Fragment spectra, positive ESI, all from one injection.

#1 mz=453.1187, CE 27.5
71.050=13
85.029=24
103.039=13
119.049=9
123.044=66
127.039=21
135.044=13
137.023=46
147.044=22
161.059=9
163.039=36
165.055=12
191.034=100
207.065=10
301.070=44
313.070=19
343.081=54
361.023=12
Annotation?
Fragments: 343.081 C18H15O7+, 191.034 C10H7O4+, 123.044 C7H7O2+. [M+H]+ of C24H20O9; best candidate, uncertain: Cinchonain-Ib, O=C1CC(c2ccc(O)c(O)c2)c2c(cc(O)c3c2OC(c2ccc(O)c(O)c2)C(O)C3)O1. Class: Flavonoids. (p = 0.65).
Chance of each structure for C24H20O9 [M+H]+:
Cinchonain-Ib, O=C1CC(c2ccc(O)c(O)c2)c2c(cc(O)c3c2OC(c2ccc(O)c(O)c2)C(O)C3)O1 0.65
cinchonain Id, O=C1CC(c2ccc(O)c(O)c2)c2c(O)cc3c(c2O1)CC(O)C(c1ccc(O)c(O)c1)O3 0.05
O=C1CC(c2ccc(O)c(O)c2)c2c(cc3c(c2O)CC(O)C(c2ccc(O)c(O)c2)O3)O1 0.04
none of these 0.26

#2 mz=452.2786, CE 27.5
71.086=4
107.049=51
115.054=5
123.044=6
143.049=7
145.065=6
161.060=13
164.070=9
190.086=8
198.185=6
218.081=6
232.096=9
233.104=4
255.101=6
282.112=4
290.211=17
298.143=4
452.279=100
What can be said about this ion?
Peaks explained: 290.211 C18H28NO2+, 232.096 C13H14NO3+, 190.086 C11H12NO2+, 164.070 C9H10NO2+, 161.060 C10H9O2+, 107.049 C7H7O+. Tentative composition C28H38NO4+. (p = 0.65).

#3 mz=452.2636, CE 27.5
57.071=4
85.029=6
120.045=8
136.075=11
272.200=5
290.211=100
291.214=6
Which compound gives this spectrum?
Peaks explained: 290.211 C18H28NO2+, 136.075 C8H10NO+, 120.045 C7H6NO+. Tentative composition C24H38NO7+. (p = 0.80).

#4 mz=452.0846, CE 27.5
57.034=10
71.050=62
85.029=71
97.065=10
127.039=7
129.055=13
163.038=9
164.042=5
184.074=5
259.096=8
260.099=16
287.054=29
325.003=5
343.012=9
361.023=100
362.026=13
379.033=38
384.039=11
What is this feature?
Fragment formulas: 379.033 C13H15O11S+, 361.023 C13H13O10S+, 85.029 C4H5O2+, 71.050 C4H7O+. Tentative composition C16H22NO12S+. (p = 0.51).

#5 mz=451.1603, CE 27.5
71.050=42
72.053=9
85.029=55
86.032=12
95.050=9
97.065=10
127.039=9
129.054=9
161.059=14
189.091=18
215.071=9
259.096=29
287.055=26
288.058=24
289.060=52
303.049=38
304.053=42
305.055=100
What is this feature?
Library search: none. Tentative formulas, best first: C23H23N4O6+ (90% of fragment height). If right, neutral C23H22N4O6, [M+H]+. If C23H23N4O6+: peaks explained: 305.055 C17H9N2O4+, 289.060 C17H9N2O3+, 287.055 C15H11O6+, 259.096 C15H15O4+, 85.029 C4H5O2+, 71.050 C4H7O+.

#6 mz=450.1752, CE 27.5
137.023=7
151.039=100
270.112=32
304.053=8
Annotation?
Fragments: 270.112 C16H16NO3+, 151.039 C8H7O3+, 137.023 C7H5O3+. Tentative composition C22H28NO9+. (p = 0.79).

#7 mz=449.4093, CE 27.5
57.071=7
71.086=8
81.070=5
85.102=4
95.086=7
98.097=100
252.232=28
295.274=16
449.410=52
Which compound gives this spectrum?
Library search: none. Tentative formulas, best first: C28H53N2O2+ (89% of fragment height). If C28H53N2O2+: assigned ions: 252.232 C16H30NO+, 98.097 C6H12N+.

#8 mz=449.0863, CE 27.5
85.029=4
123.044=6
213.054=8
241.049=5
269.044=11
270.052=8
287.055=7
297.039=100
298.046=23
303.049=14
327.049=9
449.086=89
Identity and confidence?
Assigned ions: 303.049 C15H11O7+, 297.039 C16H9O6+. Likely Mururin A, O=c1cc2oc3cc4c(c5oc(O)cc(c2cc1O)c35)CC(O)C(c1ccc(O)c(O)c1)O4 (C24H16O9, [M+H]+). Class: Flavonoids. (p = 0.76).
Chance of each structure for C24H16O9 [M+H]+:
Mururin A, O=c1cc2oc3cc4c(c5oc(O)cc(c2cc1O)c35)CC(O)C(c1ccc(O)c(O)c1)O4 0.76
none of these 0.24

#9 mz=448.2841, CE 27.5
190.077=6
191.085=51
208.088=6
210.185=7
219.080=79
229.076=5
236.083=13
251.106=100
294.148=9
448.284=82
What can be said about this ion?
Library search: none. Tentative formulas, best first: C29H38NO3+ (83% of fragment height). If right, neutral C29H37NO3, [M+H]+. If C29H38NO3+: assigned ions: 294.148 C19H20NO2+, 251.106 C17H15O2+, 219.080 C16H11O+, 210.185 C13H24NO+, 191.085 C15H11+.

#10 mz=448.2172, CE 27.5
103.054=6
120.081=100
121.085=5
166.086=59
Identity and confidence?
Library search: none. No confident formula. Low-mass fragments fit 120.081 C8H10N+, 103.054 C8H7+.

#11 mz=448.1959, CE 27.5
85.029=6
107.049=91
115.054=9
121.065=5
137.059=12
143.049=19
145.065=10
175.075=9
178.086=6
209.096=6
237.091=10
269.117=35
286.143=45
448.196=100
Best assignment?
Tentatively COc1cc2c(cc1O)C(Cc1ccc(OC3OC(CO)C(O)C(O)C3O)cc1)NCC2 or a related isomer (C23H29NO8, [M+H]+). Class: Isoquinolines and derivatives. (p = 0.53).
Chance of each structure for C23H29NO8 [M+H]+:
COc1cc2c(cc1O)C(Cc1ccc(OC3OC(CO)C(O)C(O)C3O)cc1)NCC2 0.18
none of these 0.82

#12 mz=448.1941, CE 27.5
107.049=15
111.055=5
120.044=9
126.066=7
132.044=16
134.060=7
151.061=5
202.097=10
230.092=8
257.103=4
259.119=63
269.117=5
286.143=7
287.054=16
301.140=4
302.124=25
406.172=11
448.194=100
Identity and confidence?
Fragment formulas: 406.172 C18H24N5O6+, 302.124 C14H16N5O3+, 202.097 C11H12N3O+, 132.044 C8H6NO+, 120.044 C7H6NO+, 107.049 C7H7O+. Tentatively NC1=NC2NCC(CNc3ccc(C(=O)NC(CCC(=O)O)C(=O)O)cc3)NC2C(=O)N1 or a related isomer (C19H25N7O6, [M+H]+). Class: Carboxylic acids and derivatives. (p = 0.51).
Chance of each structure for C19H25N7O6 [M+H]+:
NC1=NC2NCC(CNc3ccc(C(=O)NC(CCC(=O)O)C(=O)O)cc3)NC2C(=O)N1 0.37
none of these 0.63

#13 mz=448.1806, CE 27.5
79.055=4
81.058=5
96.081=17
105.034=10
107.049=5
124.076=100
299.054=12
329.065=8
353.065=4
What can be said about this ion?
Tentative composition C19H30NO11+. (p = 0.81).

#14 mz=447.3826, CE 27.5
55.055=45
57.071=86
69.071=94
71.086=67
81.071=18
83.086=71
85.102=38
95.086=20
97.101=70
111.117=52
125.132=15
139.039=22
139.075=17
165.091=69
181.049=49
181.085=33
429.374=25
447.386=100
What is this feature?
Assigned ions: 83.086 C6H11+, 69.071 C5H9+, 57.071 C4H9+. C29H51O3+; most likely C29H50O3 as [M+H]+. No structure assigned. Class: Prenol lipids. (p = 0.71).
Chance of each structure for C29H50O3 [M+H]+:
Tocopherylquinone, CC1=C(C)C(=O)C(CCC(C)(O)CCCC(C)CCCC(C)CCCC(C)C)=C(C)C1=O 0.30
Cc1c(O)c(C)c2c(c1CO)OC(C)(CCCC(C)CCCC(C)CCCC(C)C)CC2 0.16
CC1=C(C)C2(O)OC(C)(CCCC(C)CCCC(C)CCCC(C)C)CCC2=C(C)C1=O 0.10
CC1=C(C)C2=C(CCC(C)(CCCC(C)CCCC(C)CCCC(C)C)O2)C(C)(O)C1=O 0.07
Cc1c(C)c2c(c(C)c1OO)CCC(C)(CCCC(C)CCCC(C)CCCC(C)C)O2 0.06
none of these 0.31

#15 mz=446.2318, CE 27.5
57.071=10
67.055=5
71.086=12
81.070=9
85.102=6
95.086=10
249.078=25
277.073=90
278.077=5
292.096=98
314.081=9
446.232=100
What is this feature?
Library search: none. Tentative formulas, best first: C28H32NO4+ (78% of fragment height); C20H36N3O6S+ (80% of fragment height). If right, neutral C28H31NO4, [M+H]+. If C28H32NO4+: assigned ions: 292.096 C18H14NO3+, 71.086 C5H11+.

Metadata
Organism listed for the study: Houttuynia cordata
Instrument: Q Exactive
Project: Reference metabolome of Houttuynia cordata, several tissues, redundant spectra removed
